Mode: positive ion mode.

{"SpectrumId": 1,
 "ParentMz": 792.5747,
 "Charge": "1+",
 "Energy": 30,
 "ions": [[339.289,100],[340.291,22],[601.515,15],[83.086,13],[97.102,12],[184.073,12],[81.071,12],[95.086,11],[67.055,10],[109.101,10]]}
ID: Best ion formula, uncertain: C42H83NO10P+. Retention 527 s.

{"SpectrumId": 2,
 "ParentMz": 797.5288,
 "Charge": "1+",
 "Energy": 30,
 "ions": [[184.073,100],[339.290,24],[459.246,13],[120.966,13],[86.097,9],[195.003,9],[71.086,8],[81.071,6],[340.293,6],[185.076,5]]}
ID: Small ions: 86.097 C5H12N+, 81.071 C6H9+, 71.086 C5H11+. Retention 527 s.

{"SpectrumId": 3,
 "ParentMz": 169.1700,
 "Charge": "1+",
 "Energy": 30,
 "ions": [[169.170,100,"C10H21N2+ precursor"],[141.127,23],[86.097,20,"C5H12N+ (C5H9N lost)"],[123.117,20,"C9H15+ (CH6N2 lost)"],[71.086,19,"C5H11+ (C5H10N2 lost)"],[100.113,19,"C6H14N+ (C4H7N lost)"],[72.082,18,"C4H10N+ (C6H11N lost)"],[111.092,11,"C6H11N2+ (C4H10 lost)"],[110.097,8,"C7H12N+ (C3H9N lost)"],[83.086,7,"C6H11+ (C4H10N2 lost)"]]}
ID: Best ion formula, uncertain: C10H21N2+. Retention 528 s.

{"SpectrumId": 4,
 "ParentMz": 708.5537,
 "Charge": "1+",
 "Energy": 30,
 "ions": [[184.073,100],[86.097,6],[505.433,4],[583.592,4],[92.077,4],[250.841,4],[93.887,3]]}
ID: Small ions: 86.097 C5H12N+. Ranked ion formulas (unconfirmed): C38H79NO8P+ (score 0.47, explains 65%). Retention 531 s.

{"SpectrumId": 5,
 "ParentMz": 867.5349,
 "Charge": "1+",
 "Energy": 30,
 "ions": [[283.019,100,"C6H13NaO9P+"],[589.518,63,"C36H70NaO4+"],[85.102,45,"C6H13+"],[92.078,39],[71.086,38,"C5H11+"],[81.071,29,"C6H9+"],[590.522,25],[95.086,25,"C7H11+"],[360.756,22],[251.077,22,"C9H15O8+"]]}
ID: Best ion formula, uncertain: C45H81NaO12P+. Another ion of the same compound would help confirm this. Retention 533 s.

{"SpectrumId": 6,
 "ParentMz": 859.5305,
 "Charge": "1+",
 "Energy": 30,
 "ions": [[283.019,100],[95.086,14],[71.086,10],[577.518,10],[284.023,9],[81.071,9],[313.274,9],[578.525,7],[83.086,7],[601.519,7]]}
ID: Ion formula C43H81NaO13P+; adduct and structure open. Retention 534 s.

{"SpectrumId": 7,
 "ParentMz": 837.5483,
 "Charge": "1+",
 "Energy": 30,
 "ions": [[577.519,100],[95.086,49,"C7H11+"],[578.522,42],[81.071,29,"C6H9+"],[69.071,25,"C5H9+"],[109.102,25,"C8H13+"],[83.086,23,"C6H11+"],[71.086,21,"C5H11+"],[97.102,20,"C7H13+"],[85.102,17,"C6H13+"]]}
ID: Ion formula C43H82O13P+; adduct and structure open. Class: Glycerophospholipids. Another ion of the same compound would help confirm this. Retention 534 s.

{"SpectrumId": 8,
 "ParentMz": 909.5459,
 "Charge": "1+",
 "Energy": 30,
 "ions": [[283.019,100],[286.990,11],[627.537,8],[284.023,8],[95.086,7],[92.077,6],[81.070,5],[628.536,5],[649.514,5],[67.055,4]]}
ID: Best ion formula, uncertain: C47H83NaO13P+. Retention 536 s.

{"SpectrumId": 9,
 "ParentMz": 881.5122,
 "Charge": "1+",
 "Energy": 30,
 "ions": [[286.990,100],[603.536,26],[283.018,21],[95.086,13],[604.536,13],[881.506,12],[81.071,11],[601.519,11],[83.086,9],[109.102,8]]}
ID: Small ions: 109.102 C8H13+, 95.086 C7H11+, 83.086 C6H11+, 81.071 C6H9+. Retention 536 s.

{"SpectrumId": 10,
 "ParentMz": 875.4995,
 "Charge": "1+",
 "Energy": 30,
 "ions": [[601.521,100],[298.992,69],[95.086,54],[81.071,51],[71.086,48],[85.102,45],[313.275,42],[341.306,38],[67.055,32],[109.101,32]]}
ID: Small ions: 109.101 C8H13+, 95.086 C7H11+, 85.102 C6H13+, 71.086 C5H11+, 67.055 C5H7+. Retention 536 s.

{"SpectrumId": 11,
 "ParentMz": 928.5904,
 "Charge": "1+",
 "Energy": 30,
 "ions": [[651.535,100,"C36H76O7P+"],[652.539,50,"C35H74NO9+"],[653.547,32],[95.086,32,"C7H11+"],[286.991,30],[81.071,30,"C6H9+"],[71.086,28,"C5H11+"],[91.055,26,"C7H7+"],[93.070,25,"C7H9+"],[67.055,22,"C5H7+"]]}
ID: Best ion formula, uncertain: C49H87NO13P+. Class: Glycerophospholipids. Retention 537 s.

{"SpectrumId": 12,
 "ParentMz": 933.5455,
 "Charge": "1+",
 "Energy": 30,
 "ions": [[283.019,100],[286.990,78],[673.511,17],[653.547,16],[284.022,15],[931.519,13],[95.086,13,"C7H11+"],[652.538,11],[71.086,10,"C5H11+"],[121.102,8,"C9H13+"]]}
ID: Best ion formula, uncertain: C49H83NaO13P+. Retention 538 s.

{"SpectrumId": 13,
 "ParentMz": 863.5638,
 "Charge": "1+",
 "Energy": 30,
 "ions": [[603.535,100],[95.086,51,"C7H11+"],[604.537,49],[81.071,45,"C6H9+"],[69.071,42,"C5H9+"],[83.086,41,"C6H11+"],[109.102,34,"C8H13+"],[97.102,32,"C7H13+"],[121.101,28,"C9H13+"],[67.055,25,"C5H7+"]]}
ID: Ion formula C45H84O13P+; adduct and structure open. Class: Glycerophospholipids. Retention 539 s.

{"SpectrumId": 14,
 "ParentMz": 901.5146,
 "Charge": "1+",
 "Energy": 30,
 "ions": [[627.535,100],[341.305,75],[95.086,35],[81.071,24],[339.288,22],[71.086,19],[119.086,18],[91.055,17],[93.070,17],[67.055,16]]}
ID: Small ions: 119.086 C9H11+, 95.086 C7H11+, 93.070 C7H9+, 91.055 C7H7+, 81.071 C6H9+, 71.086 C5H11+. Commonly read as 91.055 (benzyl or tropylium), though other structures fit. Retention 539 s.

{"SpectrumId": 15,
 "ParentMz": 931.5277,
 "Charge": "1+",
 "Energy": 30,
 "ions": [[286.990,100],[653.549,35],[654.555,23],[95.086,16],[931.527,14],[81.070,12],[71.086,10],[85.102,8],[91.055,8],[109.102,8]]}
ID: Small ions: 109.102 C8H13+, 95.086 C7H11+, 91.055 C7H7+, 85.102 C6H13+, 81.070 C6H9+, 71.086 C5H11+. Retention 541 s.

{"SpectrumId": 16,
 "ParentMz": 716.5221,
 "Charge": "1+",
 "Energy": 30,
 "ions": [[184.073,100,"C5H15NO4P+"],[86.097,14,"C5H12N+"],[95.086,12,"C7H11+"],[81.071,9,"C6H9+"],[162.956,8],[67.055,8,"C5H7+"],[604.061,8],[103.039,8,"C4H7O3+"],[335.260,7,"C21H35O3+"],[297.228,7]]}
ID: Ion formula C39H75NO8P+; adduct and structure open. Class: Glycerophospholipids. This scan alone may not settle the call. Retention 545 s.

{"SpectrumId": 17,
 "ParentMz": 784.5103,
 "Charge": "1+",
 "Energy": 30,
 "ions": [[184.073,100],[207.998,64,"C3H8NNaO6P+"],[601.519,20,"C37H70NaO4+"],[120.966,19],[95.086,14,"C7H11+"],[86.097,12,"C5H12N+"],[81.070,12,"C6H9+"],[57.071,8,"C4H9+"],[110.022,7,"C3H5NNaO2+"],[71.086,7,"C5H11+"]]}
ID: Best ion formula, uncertain: C40H76NNaO10P+. Class: Glycerophospholipids. Retention 546 s.

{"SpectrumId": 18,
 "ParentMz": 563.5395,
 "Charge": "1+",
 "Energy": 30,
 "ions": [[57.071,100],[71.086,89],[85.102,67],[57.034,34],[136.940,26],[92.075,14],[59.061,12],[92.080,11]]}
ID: Small ions: 85.102 C6H13+, 71.086 C5H11+. Retention 549 s.

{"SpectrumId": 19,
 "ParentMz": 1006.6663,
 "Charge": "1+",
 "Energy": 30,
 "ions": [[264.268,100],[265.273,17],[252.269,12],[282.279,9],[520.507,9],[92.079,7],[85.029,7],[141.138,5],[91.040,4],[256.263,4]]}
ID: Ion formula C52H96NO17+; adduct and structure open. Retention 558 s.

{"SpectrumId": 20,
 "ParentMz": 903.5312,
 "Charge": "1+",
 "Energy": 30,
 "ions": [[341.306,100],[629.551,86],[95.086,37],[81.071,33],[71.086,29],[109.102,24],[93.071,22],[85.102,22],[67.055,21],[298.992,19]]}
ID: Small ions: 109.102 C8H13+, 95.086 C7H11+, 93.071 C7H9+, 85.102 C6H13+, 81.071 C6H9+, 71.086 C5H11+, 67.055 C5H7+. Retention 558 s.

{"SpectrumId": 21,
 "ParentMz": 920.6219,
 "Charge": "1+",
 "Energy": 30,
 "ions": [[643.565,100],[644.566,49],[95.086,26,"C7H11+"],[71.086,22,"C5H11+"],[85.102,20,"C6H13+"],[67.055,19,"C5H7+"],[81.071,18,"C6H9+"],[107.086,17,"C8H11+"],[83.086,17,"C6H11+"],[93.070,15,"C7H9+"]]}
ID: Ion formula C48H91NO13P+; adduct and structure open. Class: Glycerophospholipids. Retention 560 s.

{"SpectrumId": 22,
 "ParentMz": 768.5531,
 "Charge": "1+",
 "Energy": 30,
 "ions": [[184.073,100,"C5H15NO4P+"],[86.097,10,"C5H12N+"],[185.077,9],[81.070,9,"C6H9+"],[93.070,8,"C7H9+"],[57.071,7,"C4H9+"],[71.086,7,"C5H11+"],[79.055,6,"C6H7+"],[89.060,6],[95.086,6,"C7H11+"]]}
ID: Best ion formula, uncertain: C43H79NO8P+. Retention 561 s.

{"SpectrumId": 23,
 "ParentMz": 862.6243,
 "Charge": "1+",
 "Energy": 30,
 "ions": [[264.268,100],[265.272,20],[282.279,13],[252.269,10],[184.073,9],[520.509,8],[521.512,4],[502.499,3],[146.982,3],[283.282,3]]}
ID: Ion formula C46H88NO13+; adduct and structure open. Retention 564 s.

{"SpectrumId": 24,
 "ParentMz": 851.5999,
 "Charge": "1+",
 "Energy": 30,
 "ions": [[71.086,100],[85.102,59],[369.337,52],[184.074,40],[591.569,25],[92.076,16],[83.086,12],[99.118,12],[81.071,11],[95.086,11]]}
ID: Small ions: 99.118 C7H15+, 95.086 C7H11+, 85.102 C6H13+, 83.086 C6H11+, 81.071 C6H9+, 71.086 C5H11+. Retention 568 s.

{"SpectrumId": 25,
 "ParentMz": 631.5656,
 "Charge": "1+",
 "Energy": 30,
 "ions": [[57.071,100,"C4H9+"],[95.086,98,"C7H11+"],[81.071,81,"C6H9+"],[71.086,81,"C5H11+"],[102.128,80],[67.055,69,"C5H7+"],[85.102,64,"C6H13+"],[109.101,60,"C8H13+"],[341.305,60,"C21H41O3+"],[89.060,57]]}
ID: Best ion formula, uncertain: C41H75O4+. Retention 568 s.

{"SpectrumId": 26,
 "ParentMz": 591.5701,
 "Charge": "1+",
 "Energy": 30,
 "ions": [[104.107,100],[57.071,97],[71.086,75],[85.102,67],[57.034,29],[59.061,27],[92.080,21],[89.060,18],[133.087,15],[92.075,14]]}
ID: Small ions: 133.087 C6H13O3+, 104.107 C5H14NO+, 89.060 C4H9O2+, 85.102 C6H13+, 71.086 C5H11+. Commonly read as 104.107 (choline), 89.060 (polyethylene glycol unit), though other structures fit. Retention 570 s.

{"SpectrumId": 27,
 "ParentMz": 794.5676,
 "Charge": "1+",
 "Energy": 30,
 "ions": [[184.073,100,"C5H15NO4P+"],[606.553,31],[607.558,16],[95.086,14,"C7H11+"],[86.097,12,"C5H12N+"],[71.086,11,"C5H11+"],[81.071,11,"C6H9+"],[69.071,10,"C5H9+"],[85.102,9,"C6H13+"],[83.086,9,"C6H11+"]]}
ID: Best ion formula, uncertain: C45H81NO8P+. Retention 570 s.

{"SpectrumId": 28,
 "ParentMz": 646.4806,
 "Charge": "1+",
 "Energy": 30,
 "ions": [[339.289,100],[311.258,94],[67.055,82,"C5H7+"],[283.227,78,"C17H31O3+"],[95.086,66,"C7H11+"],[83.086,50,"C6H11+"],[118.123,49,"C6H16NO+"],[136.940,48],[71.086,46,"C5H11+"],[57.071,44,"C4H9+"]]}
ID: Best ion formula, uncertain: C35H69NO7P+. Retention 571 s.

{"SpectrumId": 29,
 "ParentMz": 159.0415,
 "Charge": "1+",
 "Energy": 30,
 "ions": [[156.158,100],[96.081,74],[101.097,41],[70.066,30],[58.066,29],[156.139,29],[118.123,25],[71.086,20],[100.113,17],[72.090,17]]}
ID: No annotation. The spectrum may be mixed. Retention 575 s.

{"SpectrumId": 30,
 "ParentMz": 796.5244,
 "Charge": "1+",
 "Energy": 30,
 "ions": [[184.073,100],[86.097,17,"C5H12N+"],[185.077,9],[162.956,9,"C2H5KO4P+"],[125.000,4],[186.077,3],[737.450,2],[146.982,2],[104.107,2],[57.071,2]]}
ID: A weak lead: PC 34:2, C42H80NO8P, [M+K]+. Another ion of the same compound would help confirm this. Retention 578 s.

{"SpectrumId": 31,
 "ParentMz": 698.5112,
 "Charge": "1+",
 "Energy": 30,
 "ions": [[335.258,100],[81.071,38,"C6H9+"],[95.086,37,"C7H11+"],[67.055,27,"C5H7+"],[93.070,25,"C7H9+"],[336.262,25],[364.260,24],[109.102,22,"C8H13+"],[121.101,19,"C9H13+"],[266.284,19]]}
ID: Ion formula C39H73NO7P+; adduct and structure open. Class: Glycerophospholipids. Retention 584 s.

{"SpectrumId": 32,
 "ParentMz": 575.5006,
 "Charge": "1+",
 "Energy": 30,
 "ions": [[95.086,100,"C7H11+"],[67.055,54,"C5H7+"],[81.071,54,"C6H9+"],[83.086,48,"C6H11+"],[57.071,41,"C4H9+"],[69.071,35,"C5H9+"],[123.117,34,"C9H15+"],[85.102,33,"C6H13+"],[344.962,29],[71.086,26,"C5H11+"]]}
ID: C37H67O4+; most likely C37H68O5 as [M+H-H2O]+. No structure assigned. Class: Glycerolipids. Retention 586 s.

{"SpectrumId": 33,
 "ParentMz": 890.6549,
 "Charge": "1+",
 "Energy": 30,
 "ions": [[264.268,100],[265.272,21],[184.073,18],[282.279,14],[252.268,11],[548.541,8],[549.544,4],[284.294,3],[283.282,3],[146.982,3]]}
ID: Ion formula C48H92NO13+; adduct and structure open. Retention 587 s.

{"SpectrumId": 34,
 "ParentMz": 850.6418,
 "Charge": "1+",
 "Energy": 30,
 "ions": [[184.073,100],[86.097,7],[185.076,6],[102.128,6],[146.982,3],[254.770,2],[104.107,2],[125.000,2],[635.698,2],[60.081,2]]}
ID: Small ions: 102.128 C6H16N+, 86.097 C5H12N+. Retention 589 s.

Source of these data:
Organism: Homo sapiens
Mass spectrometer: Thermo Q Exactive Orbitrap
Strain: THP1
Genotype: IFITM3 overexpression
Material: cultured cells
This injection: chromatography: Reversed phase; ACQUITY UPLC HSS T3 (150 x 2.1mm,1.8um); group: THP1 Oe-IFITM3
Title: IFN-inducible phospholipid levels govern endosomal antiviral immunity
